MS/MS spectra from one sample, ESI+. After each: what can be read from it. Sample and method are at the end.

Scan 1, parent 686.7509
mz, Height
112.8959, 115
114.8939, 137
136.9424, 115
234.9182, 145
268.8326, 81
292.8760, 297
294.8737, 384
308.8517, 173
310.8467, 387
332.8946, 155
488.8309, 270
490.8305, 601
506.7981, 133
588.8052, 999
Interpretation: Likely inorganic or metal-containing ion. (p = 0.80). RT 24 s.

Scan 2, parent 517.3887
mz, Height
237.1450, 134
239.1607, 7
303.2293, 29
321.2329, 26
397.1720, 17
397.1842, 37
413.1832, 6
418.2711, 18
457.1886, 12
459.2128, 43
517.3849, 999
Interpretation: Tentative composition C32H53O5+. RT 133 s.

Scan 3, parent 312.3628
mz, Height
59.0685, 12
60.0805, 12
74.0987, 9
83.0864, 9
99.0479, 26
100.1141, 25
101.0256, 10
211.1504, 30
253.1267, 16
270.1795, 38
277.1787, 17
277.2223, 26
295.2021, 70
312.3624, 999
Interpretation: Low-mass fragments fit 83.0864 C6H11+, 60.0805 C3H10N+. No formula scored well. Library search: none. RT 175 s.

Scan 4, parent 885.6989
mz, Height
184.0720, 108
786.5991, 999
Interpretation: A weak lead: PC 42:3, C50H94NO8P, [M+NH4]+. (p = 0.68). RT 412 s.
Peaks: 184.0720 C9H12O4+• | 786.5991 C44H85NO8P+ (loss of C6H13N)

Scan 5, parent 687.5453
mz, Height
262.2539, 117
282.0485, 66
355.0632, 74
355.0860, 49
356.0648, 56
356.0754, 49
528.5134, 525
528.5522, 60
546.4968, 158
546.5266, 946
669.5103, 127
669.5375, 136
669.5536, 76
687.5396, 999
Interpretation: A weak lead: PE-Cer 36:2;O2, C38H75N2O6P, [M+H]+. (p = 0.69). RT 365 s.
Peaks: 262.2539 C18H32N+ | 528.5134 C36H66NO+ | 528.5522 C37H70N+ | 546.5266 C36H68NO2+ | 669.5103 C38H72NO6P+• | 687.5396 C38H76N2O6P+ precursor

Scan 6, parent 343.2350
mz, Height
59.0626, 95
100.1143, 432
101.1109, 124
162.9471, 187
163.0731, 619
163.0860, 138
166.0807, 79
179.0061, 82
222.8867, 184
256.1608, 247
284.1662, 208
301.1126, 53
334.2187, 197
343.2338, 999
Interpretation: Tentatively Camylofin, CCN(CC)CCNC(C(=O)OCCC(C)C)c1ccccc1 (C19H32N2O2, [M+Na]+). RT 255 s.

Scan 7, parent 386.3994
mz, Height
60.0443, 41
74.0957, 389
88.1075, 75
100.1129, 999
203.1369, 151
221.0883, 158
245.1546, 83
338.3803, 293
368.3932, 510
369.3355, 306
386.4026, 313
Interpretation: Tentative composition C24H52NO2+. (p = 0.89). RT 289 s.
Peaks: 60.0443 C2H6NO+ | 74.0957 C4H12N+ | 100.1129 C6H14N+ | 338.3803 C23H48N+ (loss of CH4O2) | 386.4026 C24H52NO2+ precursor
Possible structures (probability): 9% 2-(diethylamino)-3,7,11,15-tetramethylhexadecane-1,3-diol, CCN(CC)C(CO)C(C)(O)CCCC(C)CCCC(C)CCCC(C)C as [M+H]+ | 3% Lauryl laurate, CCCCCCCCCCCCOC(=O)CCCCCCCCCCC as [M+NH4]+ | 88% other

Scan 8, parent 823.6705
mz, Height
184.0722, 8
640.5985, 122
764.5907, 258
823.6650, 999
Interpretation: C46H93N2NaO6P+; most likely C46H93N2O6P as [M+Na]+. No structure assigned. (p = 0.87). RT 472 s.
Peaks: 764.5907 C43H84NNaO6P+ (loss of C3H9N) | 823.6650 C46H93N2NaO6P+ precursor

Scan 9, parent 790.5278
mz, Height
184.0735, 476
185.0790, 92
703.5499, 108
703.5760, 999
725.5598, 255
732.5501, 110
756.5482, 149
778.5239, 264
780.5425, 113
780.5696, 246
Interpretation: Tentative composition C45H75NO8P+. What was isolated is the M+2 isotope of that ion. RT 343 s.

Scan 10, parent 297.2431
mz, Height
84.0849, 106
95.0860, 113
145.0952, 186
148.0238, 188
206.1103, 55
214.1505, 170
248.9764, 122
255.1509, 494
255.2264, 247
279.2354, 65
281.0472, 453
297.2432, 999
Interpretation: Composition C18H33O3+; not identified further. This scan alone may not settle the call. Much of the strong signal is not assigned to this ion. RT 53 s.

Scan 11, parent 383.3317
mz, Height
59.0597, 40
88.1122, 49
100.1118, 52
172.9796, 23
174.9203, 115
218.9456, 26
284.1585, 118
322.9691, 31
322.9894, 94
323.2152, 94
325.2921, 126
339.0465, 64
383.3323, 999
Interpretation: Low-mass fragments fit 100.1118 C6H14N+, 88.1122 C5H14N+, 59.0597 C2H7N2+. No formula scored well. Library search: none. RT 288 s.

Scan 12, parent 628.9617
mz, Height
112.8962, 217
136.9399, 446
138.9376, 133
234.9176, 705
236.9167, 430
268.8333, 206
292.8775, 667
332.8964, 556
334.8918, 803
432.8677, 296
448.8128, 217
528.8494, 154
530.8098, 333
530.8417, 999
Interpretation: Likely inorganic or metal-containing ion. (p = 0.80). RT 23 s.

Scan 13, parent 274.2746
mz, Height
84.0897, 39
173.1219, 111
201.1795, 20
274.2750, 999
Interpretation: Tentative composition C16H36NO2+. RT 132 s.

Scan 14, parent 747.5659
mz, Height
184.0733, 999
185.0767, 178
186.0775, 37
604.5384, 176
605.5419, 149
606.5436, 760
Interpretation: Formula candidates: C40H80N2O8P+, score 0.09. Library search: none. RT 418 s.

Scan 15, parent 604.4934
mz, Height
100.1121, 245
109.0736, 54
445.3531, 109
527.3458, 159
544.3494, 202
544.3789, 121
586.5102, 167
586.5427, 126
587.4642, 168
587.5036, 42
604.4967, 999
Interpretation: Tentative composition C37H66NO5+. RT 288 s.

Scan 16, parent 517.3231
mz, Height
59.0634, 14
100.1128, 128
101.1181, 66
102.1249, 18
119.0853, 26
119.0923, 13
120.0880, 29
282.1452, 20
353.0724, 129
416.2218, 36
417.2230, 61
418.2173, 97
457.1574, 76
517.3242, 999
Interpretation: Low-mass fragments fit 119.0853 C9H11+, 100.1128 C6H14N+. No formula scored well. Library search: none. RT 41 s.

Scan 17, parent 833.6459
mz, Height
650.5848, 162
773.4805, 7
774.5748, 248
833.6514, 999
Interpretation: Likely the lipid SM 42:3;O2 (C47H91N2O6P, [M+Na]+). (p = 0.80). RT 436 s.
Peaks: 774.5748 C44H82NNaO6P+ (loss of C3H9N) | 833.6514 C47H91N2NaO6P+ precursor

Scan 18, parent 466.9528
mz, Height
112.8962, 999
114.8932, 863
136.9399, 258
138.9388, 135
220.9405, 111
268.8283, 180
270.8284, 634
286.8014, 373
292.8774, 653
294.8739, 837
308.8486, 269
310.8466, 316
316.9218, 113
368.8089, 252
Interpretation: Likely inorganic or metal-containing ion. (p = 0.80). RT 23 s.

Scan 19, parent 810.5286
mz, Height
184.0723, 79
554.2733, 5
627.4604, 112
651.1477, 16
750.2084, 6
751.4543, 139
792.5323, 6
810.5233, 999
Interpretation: Tentative composition C42H78NNaO10P+. This ion alone may not settle the call. (p = 0.66). RT 226 s.
Peaks: 751.4543 C39H69NaO10P+ (loss of C3H9N) | 810.5233 C42H78NNaO10P+ precursor

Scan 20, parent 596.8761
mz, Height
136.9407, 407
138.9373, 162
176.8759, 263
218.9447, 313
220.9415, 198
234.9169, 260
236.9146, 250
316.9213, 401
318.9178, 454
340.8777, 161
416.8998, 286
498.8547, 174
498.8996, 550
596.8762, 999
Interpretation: Likely inorganic or metal-containing ion. (p = 0.80). RT 26 s.

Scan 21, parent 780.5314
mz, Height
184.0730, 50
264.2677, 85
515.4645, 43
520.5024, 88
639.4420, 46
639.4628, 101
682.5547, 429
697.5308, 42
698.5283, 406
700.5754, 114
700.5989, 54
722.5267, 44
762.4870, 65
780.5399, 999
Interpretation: Precursor loses SO3 to 700.5754, H3PO4 to 682.5547. No formula scored well. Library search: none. RT 300 s.

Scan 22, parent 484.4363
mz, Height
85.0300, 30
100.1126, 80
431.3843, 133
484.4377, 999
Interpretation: Tentative composition C29H58NO4+. This scan alone may not settle the call. RT 249 s.

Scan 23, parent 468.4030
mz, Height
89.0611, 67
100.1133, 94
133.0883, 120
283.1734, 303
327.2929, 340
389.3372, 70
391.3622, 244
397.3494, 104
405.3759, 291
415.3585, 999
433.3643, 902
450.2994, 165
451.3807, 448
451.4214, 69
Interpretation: Precursor loses H2O + NH3 to 433.3643. No formula scored well. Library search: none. RT 127 s.

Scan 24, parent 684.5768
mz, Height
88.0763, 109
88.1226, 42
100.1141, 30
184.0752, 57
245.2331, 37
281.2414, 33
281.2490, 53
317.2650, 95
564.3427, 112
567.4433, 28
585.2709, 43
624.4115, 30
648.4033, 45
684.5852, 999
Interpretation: Low-mass fragments fit 88.0763 C4H10NO+. No formula scored well. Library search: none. RT 167 s.

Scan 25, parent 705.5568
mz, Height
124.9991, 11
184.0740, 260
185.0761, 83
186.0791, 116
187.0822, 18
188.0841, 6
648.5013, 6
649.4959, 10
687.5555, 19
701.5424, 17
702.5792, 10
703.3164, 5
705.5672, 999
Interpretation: A weak lead: SM 33:1;O3, C38H77N2O7P, [M+H]+. (p = 0.58). RT 313 s.
Peaks: 184.0740 C5H15NO4P+ | 186.0791 C11H10N2O+•

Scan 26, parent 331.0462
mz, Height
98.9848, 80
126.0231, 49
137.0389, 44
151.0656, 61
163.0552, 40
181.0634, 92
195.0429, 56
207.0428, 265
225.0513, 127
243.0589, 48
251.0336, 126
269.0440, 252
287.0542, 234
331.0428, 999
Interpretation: Reads as calcium adduct ion (CaC10H15N2O8+). (p = 0.79). RT 28 s.

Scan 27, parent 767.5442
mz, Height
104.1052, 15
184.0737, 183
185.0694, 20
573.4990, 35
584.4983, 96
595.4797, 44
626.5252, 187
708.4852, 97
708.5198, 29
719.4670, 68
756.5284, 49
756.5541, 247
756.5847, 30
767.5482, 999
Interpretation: Precursor loses C2H8NO4P to 626.5252. No formula scored well. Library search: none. RT 343 s.

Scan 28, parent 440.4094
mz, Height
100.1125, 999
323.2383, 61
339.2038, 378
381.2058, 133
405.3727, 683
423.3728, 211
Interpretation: Tentative composition C27H54NO3+. (p = 0.72). RT 186 s.
Peaks: 100.1125 C6H14N+ | 405.3727 C27H49O2+ (loss of H2O + NH3)

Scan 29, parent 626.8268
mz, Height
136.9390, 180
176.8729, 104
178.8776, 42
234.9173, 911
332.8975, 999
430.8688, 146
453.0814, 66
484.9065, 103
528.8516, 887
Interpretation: Likely inorganic or metal-containing ion. (p = 0.80). RT 26 s.

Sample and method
Run type: pooled QC
Method: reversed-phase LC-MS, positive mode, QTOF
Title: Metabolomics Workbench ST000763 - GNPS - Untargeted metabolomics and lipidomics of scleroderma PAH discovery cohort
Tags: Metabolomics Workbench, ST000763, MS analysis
